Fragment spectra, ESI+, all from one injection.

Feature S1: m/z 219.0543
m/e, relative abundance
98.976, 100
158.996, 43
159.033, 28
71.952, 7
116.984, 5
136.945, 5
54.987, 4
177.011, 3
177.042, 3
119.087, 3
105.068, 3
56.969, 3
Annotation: Reads as metal adduct ion. Retention 1.1 min.

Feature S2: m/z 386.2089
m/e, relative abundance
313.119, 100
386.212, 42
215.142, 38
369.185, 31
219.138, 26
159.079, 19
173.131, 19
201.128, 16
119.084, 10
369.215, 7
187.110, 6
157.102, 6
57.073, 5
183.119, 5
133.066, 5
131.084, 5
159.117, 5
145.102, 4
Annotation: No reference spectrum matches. No formula scored well. Neutral losses: NH3 to 369.185. Fragments with one fitting formula: 157.102 C12H13+. Retention 1.1 min.

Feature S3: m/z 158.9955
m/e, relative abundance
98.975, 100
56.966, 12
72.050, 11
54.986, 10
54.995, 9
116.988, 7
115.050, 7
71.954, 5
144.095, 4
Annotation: Reads as inorganic or metal-containing ion. Retention 1.2 min.

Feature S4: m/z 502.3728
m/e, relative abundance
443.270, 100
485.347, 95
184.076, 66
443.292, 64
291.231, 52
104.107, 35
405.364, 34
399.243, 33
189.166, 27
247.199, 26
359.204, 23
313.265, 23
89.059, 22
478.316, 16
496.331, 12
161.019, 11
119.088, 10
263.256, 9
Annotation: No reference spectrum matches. No formula scored well. Neutral losses: NH3 to 485.347. Fragments with one fitting formula: 104.107 C5H14NO+, 89.059 C4H9O2+. Commonly read as 104.107 (choline), 89.059 (polyethylene glycol unit), though other structures fit. Retention 1.6 min.

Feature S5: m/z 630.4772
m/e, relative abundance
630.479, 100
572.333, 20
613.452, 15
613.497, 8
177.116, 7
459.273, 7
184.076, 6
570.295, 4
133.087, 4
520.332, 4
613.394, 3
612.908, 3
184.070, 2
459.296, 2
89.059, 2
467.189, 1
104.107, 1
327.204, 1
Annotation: Ion formula probably C31H68NO11+. Retention 1.4 min.

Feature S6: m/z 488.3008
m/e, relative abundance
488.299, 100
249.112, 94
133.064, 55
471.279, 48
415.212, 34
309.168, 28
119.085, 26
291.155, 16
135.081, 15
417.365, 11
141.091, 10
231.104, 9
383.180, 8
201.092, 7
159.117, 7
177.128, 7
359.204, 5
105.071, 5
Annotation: Ion formula probably C28H42NO6+. Retention 1.3 min.
Peak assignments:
  488.299 C28H42NO6+ (precursor)
  471.279 C28H39O6+ (NH3 lost)
  415.212 C24H31O6+ (C4H11N lost)
  359.204 C25H27O2+ (C3H15NO4 lost)
  309.168 C17H25O5+ (C11H17NO lost)
  249.112 C14H17O4+
  201.092 C13H13O2+
  177.128 C12H17O+
  159.117 C12H15+
  141.091 C8H13O2+
  135.081 C9H11O+
  133.064 C9H9O+
  119.085 C9H11+
  105.071 C8H9+

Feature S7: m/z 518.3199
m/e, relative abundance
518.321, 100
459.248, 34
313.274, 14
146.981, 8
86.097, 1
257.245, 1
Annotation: Tentatively the lipid LPC 16:0 (C24H50NO7P, [M+Na]+). Retention 1.5 min.
Peak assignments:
  518.321 C24H50NNaO7P+ (precursor)
  459.248 C21H41NaO7P+ (C3H9N lost)
  313.274 C19H37O3+
  146.981 C2H5NaO4P+

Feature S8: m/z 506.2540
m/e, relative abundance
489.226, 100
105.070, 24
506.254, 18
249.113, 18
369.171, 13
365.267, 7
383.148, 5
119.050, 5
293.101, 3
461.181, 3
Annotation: Ion formula probably C30H36NO6+. Retention 1.6 min.
Peak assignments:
  506.254 C30H36NO6+ (precursor)
  489.226 C30H33O6+ (NH3 lost)
  383.148 C22H23O6+ (C8H13N lost)
  369.171 C22H25O5+ (C8H11NO lost)
  249.113 C14H17O4+
  119.050 C8H7O+
  105.070 C8H9+

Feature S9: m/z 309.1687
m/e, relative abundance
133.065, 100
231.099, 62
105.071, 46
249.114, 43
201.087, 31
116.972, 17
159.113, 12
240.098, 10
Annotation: Ion C17H25O5+, likely [M+H]+ of C17H24O5; structure open. Retention 1.3 min.
Peak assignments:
  249.114 C14H17O4+ (C3H8O lost)
  133.065 C9H9O+ (C8H16O4 lost)
  105.071 C8H9+

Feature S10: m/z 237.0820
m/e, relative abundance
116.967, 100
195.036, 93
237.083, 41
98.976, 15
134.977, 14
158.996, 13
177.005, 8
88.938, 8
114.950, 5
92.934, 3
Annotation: Probably not a sample metabolite as such: calcium adduct ion, CaC8H21O3S+. Retention 1.2 min.

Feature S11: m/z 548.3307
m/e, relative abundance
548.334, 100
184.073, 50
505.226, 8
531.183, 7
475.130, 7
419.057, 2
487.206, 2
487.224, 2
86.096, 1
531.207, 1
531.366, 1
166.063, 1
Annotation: Ion formula probably C27H51NO8P+. A better scan would help confirm this. Retention 1.4 min.
Peak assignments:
  548.334 C27H51NO8P+ (precursor)
  184.073 C5H15NO4P+

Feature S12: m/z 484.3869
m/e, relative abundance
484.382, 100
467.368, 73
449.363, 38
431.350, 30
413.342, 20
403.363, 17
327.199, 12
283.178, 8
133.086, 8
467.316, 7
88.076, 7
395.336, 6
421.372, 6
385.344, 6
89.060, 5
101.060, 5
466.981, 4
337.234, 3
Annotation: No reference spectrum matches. No formula scored well. Fragments with one fitting formula: 89.060 C4H9O2+, 88.076 C4H10NO+. Retention 1.2 min.

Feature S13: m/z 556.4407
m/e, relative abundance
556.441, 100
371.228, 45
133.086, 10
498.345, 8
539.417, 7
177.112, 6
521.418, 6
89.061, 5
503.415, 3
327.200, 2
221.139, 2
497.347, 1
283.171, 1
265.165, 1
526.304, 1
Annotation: [M+NH4]+ of C28H58O9; a weak lead is Octaethylene glycol monododecyl ether, CCCCCCCCCCCCOCCOCCOCCOCCOCCOCCOCCOCCO or something close to it. Class: Organooxygen compounds. Retention 1.7 min.
Peak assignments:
  556.441 C28H62NO9+ (precursor)
  539.417 C28H59O9+ (NH3 lost)
  371.228 C16H35O9+ (C12H27N lost)
  327.200 C14H31O8+
  177.112 C8H17O4+
  133.086 C6H13O3+
  89.061 C4H9O2+
Chance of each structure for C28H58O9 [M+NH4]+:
  Octaethylene glycol monododecyl ether, CCCCCCCCCCCCOCCOCCOCCOCCOCCOCCOCCOCCO, p=0.60
  CCCCCCCCCCC(C)OCCOCCOCCOCCOCCOCCOCCOCCO (in silico), p=0.03
  none of these, p=0.37

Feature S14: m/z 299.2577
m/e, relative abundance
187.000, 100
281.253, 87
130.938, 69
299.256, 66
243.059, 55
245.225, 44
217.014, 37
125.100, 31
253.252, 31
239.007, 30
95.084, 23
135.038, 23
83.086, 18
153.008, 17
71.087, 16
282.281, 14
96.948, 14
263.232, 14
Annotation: Ion C18H35O3+, likely [M+H]+ of C18H34O3; structure open. Some main peaks are unassigned, so the spectrum may be mixed. Retention 1.1 min.

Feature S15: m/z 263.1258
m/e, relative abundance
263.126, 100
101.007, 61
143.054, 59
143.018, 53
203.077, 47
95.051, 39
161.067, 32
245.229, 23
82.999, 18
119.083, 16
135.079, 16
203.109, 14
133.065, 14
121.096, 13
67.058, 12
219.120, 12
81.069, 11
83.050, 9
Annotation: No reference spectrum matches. No formula scored well. Fragments with one fitting formula: 121.096 C4H13N2O2+, 95.051 C6H7O+, 83.050 C5H7O+. Retention 1.1 min.

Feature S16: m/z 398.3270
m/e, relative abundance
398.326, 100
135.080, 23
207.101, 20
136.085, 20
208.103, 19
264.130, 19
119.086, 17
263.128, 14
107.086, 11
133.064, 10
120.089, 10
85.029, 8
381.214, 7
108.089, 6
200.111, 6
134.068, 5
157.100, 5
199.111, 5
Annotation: Ion formula probably C23H44NO4+. Retention 1.2 min.

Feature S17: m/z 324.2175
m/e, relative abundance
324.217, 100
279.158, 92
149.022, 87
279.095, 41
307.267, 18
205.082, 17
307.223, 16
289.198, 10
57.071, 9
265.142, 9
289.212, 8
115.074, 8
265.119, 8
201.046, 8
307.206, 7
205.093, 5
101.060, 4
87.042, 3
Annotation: Ion formula probably C18H30NO4+. A better scan would help confirm this. Retention 1.2 min.

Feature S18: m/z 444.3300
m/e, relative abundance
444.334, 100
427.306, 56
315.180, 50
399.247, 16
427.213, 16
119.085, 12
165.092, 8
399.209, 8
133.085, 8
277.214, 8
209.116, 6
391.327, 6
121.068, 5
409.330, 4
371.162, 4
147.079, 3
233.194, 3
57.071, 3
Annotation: [M+NH4]+ of C24H42O6, probably CC(C)(C)CC(C)(C)c1ccc(OCCOCCOCCOCCOCCO)cc1. Class: Benzene and substituted derivatives. A better scan would help confirm this. Retention 1.3 min.
Peak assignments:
  444.334 C24H46NO6+ (precursor)
  427.306 C24H43O6+ (NH3 lost)
  315.180 C16H27O6+ from *c1ccc(OCCOCCOCCOCCOCCO)cc1
  209.116 C12H17O3+
  165.092 C10H13O2+
  147.079 C10H11O+
  119.085 C9H11+
  57.071 C4H9+ from *C(C)(C)C
Chance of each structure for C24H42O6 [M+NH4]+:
  CC(C)(C)CC(C)(C)c1ccc(OCCOCCOCCOCCOCCO)cc1, p=0.72
  none of these, p=0.28

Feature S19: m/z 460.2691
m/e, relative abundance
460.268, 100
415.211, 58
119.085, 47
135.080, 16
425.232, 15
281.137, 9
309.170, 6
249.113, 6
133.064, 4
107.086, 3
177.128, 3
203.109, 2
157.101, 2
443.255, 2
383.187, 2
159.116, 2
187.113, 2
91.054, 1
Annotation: Ion formula probably C26H38NO6+. Retention 1.1 min.
Peak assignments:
  460.268 C26H38NO6+ (precursor)
  425.232 C26H33O5+ (H2O + NH3 lost)
  415.211 C24H31O6+ (C2H7N lost)
  309.170 C17H25O5+ (C9H13NO lost)
  281.137 C15H21O5+ (C11H17NO lost)
  249.113 C14H17O4+
  177.128 C12H17O+
  135.080 C9H11O+
  133.064 C9H9O+
  119.085 C9H11+
  107.086 C8H11+

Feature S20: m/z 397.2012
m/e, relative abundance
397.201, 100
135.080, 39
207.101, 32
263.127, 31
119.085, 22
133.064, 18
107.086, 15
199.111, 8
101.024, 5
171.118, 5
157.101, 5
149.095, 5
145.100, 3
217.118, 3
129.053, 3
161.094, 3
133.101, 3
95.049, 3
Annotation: Ion formula probably C24H29O5+. Retention 1.2 min.
Peak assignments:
  397.201 C24H29O5+ (precursor)
  263.127 C15H19O4+ (C9H10O lost)
  207.101 C12H15O3+ (C12H14O2 lost)
  199.111 C14H15O+ (C10H14O4 lost)
  171.118 C13H15+
  157.101 C12H13+
  149.095 C10H13O+
  135.080 C9H11O+
  133.101 C10H13+
  133.064 C9H9O+
  119.085 C9H11+
  107.086 C8H11+
  101.024 C4H5O3+
  95.049 C6H7O+
Chance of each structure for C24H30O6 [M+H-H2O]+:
  Dimethyldibenzylidene sorbitol, Cc1ccc(C2OC3COC(c4ccc(C)c(C)c4)OC3C(C(O)CO)O2)cc1C, p=0.10
  Cc1cc(C)cc(C2OC3COC(c4cc(C)cc(C)c4)OC3C(C(O)CO)O2)c1, p=0.03
  none of these, p=0.87

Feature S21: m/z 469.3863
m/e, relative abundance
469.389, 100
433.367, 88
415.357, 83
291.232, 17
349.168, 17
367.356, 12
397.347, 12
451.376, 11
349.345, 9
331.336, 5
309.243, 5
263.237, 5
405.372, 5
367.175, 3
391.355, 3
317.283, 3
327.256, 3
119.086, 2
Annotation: Ion C28H53O5+, likely [M+H]+ of C28H52O5; structure open. Retention 1.5 min.
Peak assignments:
  469.389 C28H53O5+ (precursor)
  451.376 C28H51O4+ (H2O lost)
  433.367 C28H49O3+ (2 H2O lost)
  415.357 C28H47O2+ (3 H2O lost)
  405.372 C27H49O2+ (CH2O2 + H2O lost)
  397.347 C28H45O+ (H8O4 lost)
  367.356 C24H47O2+ (C4H6O3 lost)
  349.345 C24H45O+ (C4H8O4 lost)
  331.336 C24H43+ (C4H10O5 lost)
  309.243 C19H33O3+ (C9H20O2 lost)
  263.237 C18H31O+

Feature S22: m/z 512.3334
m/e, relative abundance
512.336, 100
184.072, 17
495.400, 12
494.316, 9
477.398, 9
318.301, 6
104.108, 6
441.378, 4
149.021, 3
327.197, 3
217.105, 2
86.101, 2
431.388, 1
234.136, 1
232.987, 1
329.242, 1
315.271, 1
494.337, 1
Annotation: Ion formula probably C24H51NO8P+. Retention 1.2 min.

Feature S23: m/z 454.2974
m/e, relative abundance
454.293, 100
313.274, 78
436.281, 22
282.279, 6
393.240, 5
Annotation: Tentatively the lipid LPE 16:0 (C21H44NO7P, [M+H]+). Retention 1.7 min.
Peak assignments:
  454.293 C21H45NO7P+ (precursor)
  436.281 C21H43NO6P+ (H2O lost)
  393.240 C19H38O6P+ (C2H7NO lost)
  313.274 C19H37O3+ (C2H8NO4P lost)
  282.279 C18H36NO+ (C3H9O6P lost)

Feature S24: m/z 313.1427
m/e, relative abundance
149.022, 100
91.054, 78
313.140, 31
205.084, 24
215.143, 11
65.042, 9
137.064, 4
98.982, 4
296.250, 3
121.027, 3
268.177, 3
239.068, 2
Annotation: Ion formula C19H21O4+; adduct and structure open. A better scan would help confirm this. Retention 1.1 min.

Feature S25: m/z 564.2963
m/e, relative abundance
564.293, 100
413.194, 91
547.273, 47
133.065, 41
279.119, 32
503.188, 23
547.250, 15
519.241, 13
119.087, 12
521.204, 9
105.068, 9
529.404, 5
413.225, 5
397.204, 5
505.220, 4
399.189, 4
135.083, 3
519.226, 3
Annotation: Ion C33H42NO7+, likely [M+NH4]+ of C33H38O7; structure open. Retention 1.3 min.
Peak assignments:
  564.293 C33H42NO7+ (precursor)
  547.273 C33H39O7+ (NH3 lost)
  519.241 C31H35O7+ (C2H7N lost)
  505.220 C30H33O7+ (C3H9N lost)
  413.225 C32H29+ (CH13NO7 lost)
  413.194 C24H29O6+ (C9H13NO lost)
  397.204 C24H29O5+ (C9H13NO2 lost)
  279.119 C22H15+
  133.065 C9H9O+
  119.087 C9H11+

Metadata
Source: Homo sapiens
Study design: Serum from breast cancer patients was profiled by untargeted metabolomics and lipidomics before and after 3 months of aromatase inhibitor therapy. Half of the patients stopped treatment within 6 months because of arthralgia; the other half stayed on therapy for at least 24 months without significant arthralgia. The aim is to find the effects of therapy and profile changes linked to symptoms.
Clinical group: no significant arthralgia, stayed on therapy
Treatment: aromatase inhibitor therapy
Method: positive mode
Time: 3 months
Material: serum
Study: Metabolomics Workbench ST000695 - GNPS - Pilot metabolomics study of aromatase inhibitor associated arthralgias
